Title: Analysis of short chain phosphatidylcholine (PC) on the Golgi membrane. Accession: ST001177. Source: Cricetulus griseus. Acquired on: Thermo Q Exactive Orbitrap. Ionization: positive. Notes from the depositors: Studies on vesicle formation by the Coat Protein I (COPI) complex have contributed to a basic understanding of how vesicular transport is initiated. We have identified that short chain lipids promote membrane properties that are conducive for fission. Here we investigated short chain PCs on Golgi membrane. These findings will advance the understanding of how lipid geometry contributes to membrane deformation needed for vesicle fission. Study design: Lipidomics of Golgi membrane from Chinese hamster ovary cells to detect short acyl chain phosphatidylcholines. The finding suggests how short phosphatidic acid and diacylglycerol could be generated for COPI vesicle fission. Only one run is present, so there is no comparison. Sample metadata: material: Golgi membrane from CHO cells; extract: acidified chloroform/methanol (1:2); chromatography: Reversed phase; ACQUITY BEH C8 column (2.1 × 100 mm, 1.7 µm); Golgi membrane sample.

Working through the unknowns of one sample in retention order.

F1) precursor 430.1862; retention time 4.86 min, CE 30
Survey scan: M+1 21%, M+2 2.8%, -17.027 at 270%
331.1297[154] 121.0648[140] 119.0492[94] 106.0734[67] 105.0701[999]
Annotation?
Fragments with one fitting formula: 121.0648 C8H9O+, 105.0701 C8H9+. Formula: undetermined. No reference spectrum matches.

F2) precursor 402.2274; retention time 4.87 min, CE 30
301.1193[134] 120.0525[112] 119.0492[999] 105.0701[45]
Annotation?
Best ion formula, uncertain: C23H32NO5+. Confidence 0.75. The spectrum may be mixed.
Peaks:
119.0492: C8H7O+
105.0701: C8H9+

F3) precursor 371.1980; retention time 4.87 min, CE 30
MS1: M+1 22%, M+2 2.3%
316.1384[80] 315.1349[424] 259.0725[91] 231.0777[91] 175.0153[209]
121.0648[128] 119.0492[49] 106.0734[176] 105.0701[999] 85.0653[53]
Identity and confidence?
Fragments with one fitting formula: 121.0648 C8H9O+, 105.0701 C8H9+, 85.0653 C5H9O+. Formula: undetermined. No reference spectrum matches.

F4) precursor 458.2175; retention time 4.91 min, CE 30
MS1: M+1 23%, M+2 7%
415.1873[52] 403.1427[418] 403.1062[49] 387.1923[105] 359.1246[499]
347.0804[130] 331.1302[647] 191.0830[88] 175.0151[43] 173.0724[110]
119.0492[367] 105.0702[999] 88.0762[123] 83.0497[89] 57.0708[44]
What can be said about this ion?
Fragments with one fitting formula: 105.0702 C8H9+, 88.0762 C4H10NO+, 83.0497 C5H7O+. Formula: undetermined. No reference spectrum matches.

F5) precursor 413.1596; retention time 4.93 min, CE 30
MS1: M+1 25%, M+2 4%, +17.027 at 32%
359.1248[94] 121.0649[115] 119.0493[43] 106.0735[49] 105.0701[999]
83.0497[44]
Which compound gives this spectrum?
Best ion formula, uncertain: C23H25O7+. Confidence 0.51.
Peaks:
121.0649: C8H9O+
119.0493: C8H7O+
105.0701: C8H9+
83.0497: C5H7O+

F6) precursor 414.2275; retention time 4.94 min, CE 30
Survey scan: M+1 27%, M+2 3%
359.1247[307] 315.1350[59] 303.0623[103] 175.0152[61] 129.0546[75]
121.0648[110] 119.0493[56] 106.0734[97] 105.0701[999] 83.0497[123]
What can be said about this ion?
Likely formula C24H28O5 ([M+NH4]+, ion C24H32NO5+). Confidence 0.75.
Peaks:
129.0546: C6H9O3+
121.0648: C8H9O+
119.0493: C8H7O+
105.0701: C8H9+
83.0497: C5H7O+

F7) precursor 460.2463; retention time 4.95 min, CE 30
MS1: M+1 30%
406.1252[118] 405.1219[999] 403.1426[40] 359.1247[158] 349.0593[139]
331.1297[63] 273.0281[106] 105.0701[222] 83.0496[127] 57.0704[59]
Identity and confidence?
Fragments with one fitting formula: 105.0701 C8H9+, 83.0496 C5H7O+, 57.0704 C4H9+. Formula: undetermined. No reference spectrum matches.

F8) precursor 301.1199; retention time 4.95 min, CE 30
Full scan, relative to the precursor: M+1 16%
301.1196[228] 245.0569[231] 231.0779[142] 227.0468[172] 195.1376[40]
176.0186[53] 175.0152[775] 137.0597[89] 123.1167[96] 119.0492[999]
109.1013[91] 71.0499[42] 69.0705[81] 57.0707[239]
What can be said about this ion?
Losses from the precursor: C4H8 to 245.0569. Formula candidates: C14H22O5P+, score 0.78. Top candidate: [M+H]+ of C14H21O5P. Under C14H22O5P+: peaks explained: 245.0569 C10H14O5P+, 231.0779 C10H16O4P+, 227.0468 C10H12O4P+, 195.1376 C12H19O2+, 175.0152 C6H8O4P+, 137.0597 C8H9O2+, 119.0492 C8H7O+, 109.1013 C8H13+, 71.0499 C4H7O+, 69.0705 C5H9+, 57.0707 C4H9+. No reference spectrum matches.

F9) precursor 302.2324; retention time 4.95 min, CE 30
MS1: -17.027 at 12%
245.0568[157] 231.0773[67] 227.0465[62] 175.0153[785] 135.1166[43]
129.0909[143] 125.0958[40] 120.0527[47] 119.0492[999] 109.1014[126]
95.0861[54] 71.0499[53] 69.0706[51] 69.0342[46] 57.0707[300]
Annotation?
Fragments with one fitting formula: 129.0909 C7H13O2+, 109.1014 C8H13+, 95.0861 C7H11+, 71.0499 C4H7O+. Formula: undetermined. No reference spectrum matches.

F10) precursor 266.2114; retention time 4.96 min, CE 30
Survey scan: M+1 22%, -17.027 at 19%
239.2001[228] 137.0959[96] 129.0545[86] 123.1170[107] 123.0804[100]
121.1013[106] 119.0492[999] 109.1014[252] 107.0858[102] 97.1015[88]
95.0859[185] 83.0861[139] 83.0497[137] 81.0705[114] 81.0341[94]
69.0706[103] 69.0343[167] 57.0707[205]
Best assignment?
Best ion formula, uncertain: C16H28NO2+. Confidence 0.78.
Peaks:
239.2001: C15H27O2+ loss of HCN
137.0959: C9H13O+
123.0804: C8H11O+
121.1013: C9H13+
119.0492: C8H7O+
109.1014: C8H13+
107.0858: C8H11+
97.1015: C7H13+
95.0859: C7H11+
83.0861: C6H11+
83.0497: C5H7O+
81.0705: C6H9+
81.0341: C5H5O+
69.0706: C5H9+
69.0343: C4H5O+
57.0707: C4H9+

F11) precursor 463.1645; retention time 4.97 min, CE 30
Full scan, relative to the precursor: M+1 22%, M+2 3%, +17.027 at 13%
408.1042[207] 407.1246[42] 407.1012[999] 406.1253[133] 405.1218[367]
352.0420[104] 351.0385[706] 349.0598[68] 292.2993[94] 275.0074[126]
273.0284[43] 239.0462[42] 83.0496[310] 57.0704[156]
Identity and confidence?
Likely formula C20H32O8P2 ([M+H]+, ion C20H33O8P2+).

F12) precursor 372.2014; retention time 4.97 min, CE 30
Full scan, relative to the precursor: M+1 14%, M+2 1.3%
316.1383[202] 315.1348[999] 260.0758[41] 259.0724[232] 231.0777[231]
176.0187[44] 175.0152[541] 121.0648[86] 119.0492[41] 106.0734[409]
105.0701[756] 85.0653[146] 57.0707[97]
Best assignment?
Fragments with one fitting formula: 121.0648 C8H9O+, 105.0701 C8H9+, 85.0653 C5H9O+. Formula: undetermined. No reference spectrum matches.

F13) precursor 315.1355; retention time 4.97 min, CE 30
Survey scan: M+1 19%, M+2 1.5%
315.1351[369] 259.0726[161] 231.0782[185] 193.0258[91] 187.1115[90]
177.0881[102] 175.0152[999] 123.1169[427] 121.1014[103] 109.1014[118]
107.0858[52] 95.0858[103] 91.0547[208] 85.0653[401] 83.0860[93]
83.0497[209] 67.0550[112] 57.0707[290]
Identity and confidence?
Losses from the precursor: C4H8 to 259.0726. Formula candidates: C15H24O5P+, score 0.77; C20H20NaO2+, score 0.09. Top candidate: [M+H]+ of C15H23O5P. Under C15H24O5P+: peaks explained: 259.0726 C11H16O5P+, 231.0782 C10H16O4P+, 193.0258 C6H10O5P+, 187.1115 C13H15O+, 175.0152 C6H8O4P+, 121.1014 C9H13+, 109.1014 C8H13+, 107.0858 C8H11+, 95.0858 C7H11+, 91.0547 C7H7+, 85.0653 C5H9O+, 83.0860 C6H11+, 83.0497 C5H7O+, 67.0550 C5H7+, 57.0707 C4H9+. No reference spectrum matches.

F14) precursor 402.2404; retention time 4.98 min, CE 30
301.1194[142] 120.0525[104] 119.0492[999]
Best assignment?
Formula candidates: C20H37NO5P+, score 0.46. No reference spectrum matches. The spectrum may be mixed.

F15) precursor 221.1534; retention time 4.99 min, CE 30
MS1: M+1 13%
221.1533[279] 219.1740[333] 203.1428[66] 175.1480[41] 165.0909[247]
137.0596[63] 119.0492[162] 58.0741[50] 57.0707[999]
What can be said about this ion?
[M+H]+ of C14H20O2; best candidate, uncertain: 2,6-Di-tert-butyl-1,4-benzoquinone, CC(C)(C)C1=CC(=O)C=C(C(C)(C)C)C1=O. Confidence 0.59.
Possible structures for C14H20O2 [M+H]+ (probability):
2,6-Di-tert-butyl-1,4-benzoquinone, CC(C)(C)C1=CC(=O)C=C(C(C)(C)C)C1=O, p=59%
CC(C)(C)C1=CC(=O)C(C(C)(C)C)=CC1=O, p=13%
3,5-Di-tert-butyl-o-benzoquinone, CC(C)(C)C1=CC(=O)C(=O)C(C(C)(C)C)=C1, p=5%
something else, p=23%
Peaks:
221.1533: C14H21O2+ (precursor)
203.1428: C14H19O+ loss of H2O
175.1480: C13H19+ loss of CH2O2
165.0909: C10H13O2+ loss of C4H8
137.0596: C8H9O2+ loss of C6H12
119.0492: C8H7O+
57.0707: C4H9+

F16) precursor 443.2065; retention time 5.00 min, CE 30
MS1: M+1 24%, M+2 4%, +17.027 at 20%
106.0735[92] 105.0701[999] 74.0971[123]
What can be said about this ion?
Fragments with one fitting formula: 105.0701 C8H9+, 74.0971 C4H12N+. Formula: undetermined. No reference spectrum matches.

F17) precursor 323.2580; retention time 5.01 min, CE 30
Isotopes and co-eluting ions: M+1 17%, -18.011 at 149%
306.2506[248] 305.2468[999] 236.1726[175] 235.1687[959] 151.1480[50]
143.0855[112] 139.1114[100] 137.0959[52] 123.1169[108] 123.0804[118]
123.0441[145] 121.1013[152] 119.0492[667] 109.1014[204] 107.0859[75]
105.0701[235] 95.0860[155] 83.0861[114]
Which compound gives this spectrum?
Likely formula C20H34O3 ([M+H]+, ion C20H35O3+). Confidence 0.84.
Possible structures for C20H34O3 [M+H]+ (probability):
9-(5-hexyl-3-methylfuran-2-yl)nonanoic acid, CCCCCCc1cc(C)c(CCCCCCCCC(=O)O)o1, p=7%
CCCCCc1oc(CCCCCCCCC(=O)O)c(C)c1C, p=6%
something else, p=87%
Peaks:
235.1687: C15H23O2+ loss of C5H12O
151.1480: C11H19+
143.0855: C11H11+
139.1114: C9H15O+
137.0959: C9H13O+
123.0804: C8H11O+
123.0441: C7H7O2+
121.1013: C9H13+
119.0492: C8H7O+
109.1014: C8H13+
107.0859: C8H11+
105.0701: C8H9+
95.0860: C7H11+
83.0861: C6H11+

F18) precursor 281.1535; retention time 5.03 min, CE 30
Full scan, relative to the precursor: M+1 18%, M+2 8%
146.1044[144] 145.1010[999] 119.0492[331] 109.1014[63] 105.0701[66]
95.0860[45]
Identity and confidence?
Best ion formula, uncertain: C19H21O2+. Confidence 0.63.
Peaks:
145.1010: C11H13+
119.0492: C8H7O+
109.1014: C8H13+
105.0701: C8H9+
95.0860: C7H11+

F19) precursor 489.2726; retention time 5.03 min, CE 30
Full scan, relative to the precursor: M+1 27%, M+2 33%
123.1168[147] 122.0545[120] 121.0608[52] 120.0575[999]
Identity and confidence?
Formula candidates: C24H42ClN2O6+, score 0.34. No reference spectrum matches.

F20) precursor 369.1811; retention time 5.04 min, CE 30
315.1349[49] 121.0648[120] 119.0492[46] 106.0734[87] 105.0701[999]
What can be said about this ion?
Formula candidates: C21H25N2O4+, score 0.85. Top candidate: [M+H]+ of C21H24N2O4. Under C21H25N2O4+: fragment formulas: 315.1349 C17H19N2O4+, 121.0648 C8H9O+, 119.0492 C8H7O+, 105.0701 C8H9+. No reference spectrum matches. The spectrum may be mixed.

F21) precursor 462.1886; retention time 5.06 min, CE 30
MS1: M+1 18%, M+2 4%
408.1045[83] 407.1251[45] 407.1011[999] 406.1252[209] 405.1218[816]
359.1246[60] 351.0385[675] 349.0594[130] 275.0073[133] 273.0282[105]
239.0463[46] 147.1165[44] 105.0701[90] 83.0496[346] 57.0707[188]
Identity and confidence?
Fragments with one fitting formula: 105.0701 C8H9+, 83.0496 C5H7O+. Formula: undetermined. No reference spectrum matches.

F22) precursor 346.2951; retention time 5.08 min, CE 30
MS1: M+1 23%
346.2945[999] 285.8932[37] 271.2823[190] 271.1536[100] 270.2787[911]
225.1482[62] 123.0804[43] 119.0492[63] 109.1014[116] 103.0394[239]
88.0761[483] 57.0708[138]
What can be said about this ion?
Best ion formula, uncertain: C19H40NO4+. Confidence 0.66.
Peaks:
346.2945: C19H40NO4+ (precursor)
270.2787: C17H36NO+ loss of C2H4O3
123.0804: C8H11O+
119.0492: C8H7O+
109.1014: C8H13+
103.0394: C4H7O3+
88.0761: C4H10NO+
57.0708: C4H9+

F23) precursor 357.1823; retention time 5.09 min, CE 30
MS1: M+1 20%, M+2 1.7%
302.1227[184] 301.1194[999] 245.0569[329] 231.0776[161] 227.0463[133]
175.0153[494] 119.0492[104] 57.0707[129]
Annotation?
Losses from the precursor: C4H8 to 301.1194. Formula candidates: C18H30O5P+, score 0.73; C23H26NaO2+, score 0.10. Top candidate: [M+H]+ of C18H29O5P. Under C18H30O5P+: fragment formulas: 301.1194 C14H22O5P+, 245.0569 C10H14O5P+, 231.0776 C10H16O4P+, 227.0463 C10H12O4P+, 175.0153 C6H8O4P+, 119.0492 C8H7O+, 57.0707 C4H9+. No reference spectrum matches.

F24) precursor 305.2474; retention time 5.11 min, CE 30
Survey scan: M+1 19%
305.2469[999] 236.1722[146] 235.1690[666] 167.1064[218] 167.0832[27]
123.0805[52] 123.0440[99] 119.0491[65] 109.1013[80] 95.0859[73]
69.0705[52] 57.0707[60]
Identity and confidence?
Likely formula C20H32O2 ([M+H]+, ion C20H33O2+). Confidence 0.84.
Peaks:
305.2469: C20H33O2+ (precursor)
235.1690: C15H23O2+ loss of C5H10
167.1064: C10H15O2+
123.0805: C8H11O+
123.0440: C7H7O2+
119.0491: C8H7O+
109.1013: C8H13+
95.0859: C7H11+
69.0705: C5H9+
57.0707: C4H9+

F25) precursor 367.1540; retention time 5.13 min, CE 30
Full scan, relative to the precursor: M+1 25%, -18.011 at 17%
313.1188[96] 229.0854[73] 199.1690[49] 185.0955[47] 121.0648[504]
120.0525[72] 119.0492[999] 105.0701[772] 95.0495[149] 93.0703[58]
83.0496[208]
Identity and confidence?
Best ion formula, uncertain: C22H23O5+. Confidence 0.63.
Peaks:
229.0854: C14H13O3+
185.0955: C13H13O+
121.0648: C8H9O+
119.0492: C8H7O+
105.0701: C8H9+
95.0495: C6H7O+
93.0703: C7H9+
83.0496: C5H7O+
